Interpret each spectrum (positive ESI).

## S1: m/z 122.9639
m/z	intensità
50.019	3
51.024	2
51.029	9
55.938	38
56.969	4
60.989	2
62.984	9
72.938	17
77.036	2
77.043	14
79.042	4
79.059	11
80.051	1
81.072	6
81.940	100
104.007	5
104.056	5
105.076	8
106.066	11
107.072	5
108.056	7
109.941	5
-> Likely inorganic or metal-containing ion. Observed at 10.0 min.

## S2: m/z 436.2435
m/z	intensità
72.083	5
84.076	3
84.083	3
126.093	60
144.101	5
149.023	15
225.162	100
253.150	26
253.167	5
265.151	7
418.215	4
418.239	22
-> Likely formula C22H33N3O6 ([M+H]+, ion C22H34N3O6+). Class: Carboxylic acids and derivatives. Observed at 10.0 min.
Assigned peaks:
  126.093: C7H12NO+
  144.101: C7H14NO2+
  149.023: C8H5O3+
  225.162: C12H21N2O2+

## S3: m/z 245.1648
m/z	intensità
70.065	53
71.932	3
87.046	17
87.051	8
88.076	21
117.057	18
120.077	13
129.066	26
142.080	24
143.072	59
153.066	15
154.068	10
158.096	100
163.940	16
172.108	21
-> Likely formula C15H20N2O ([M+H]+, ion C15H21N2O+). Observed at 10.0 min.
Assigned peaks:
  70.065: C4H8N+
  88.076: C4H10NO+
  117.057: C8H7N+•
  143.072: C10H9N+•
  158.096: C11H12N+ (loss of C4H9NO)

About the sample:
Source given for the study: vinegar
MS platform: Agilent 5977B,  TripleTOF5600
Sample metadata: material: commercial vinegar
Data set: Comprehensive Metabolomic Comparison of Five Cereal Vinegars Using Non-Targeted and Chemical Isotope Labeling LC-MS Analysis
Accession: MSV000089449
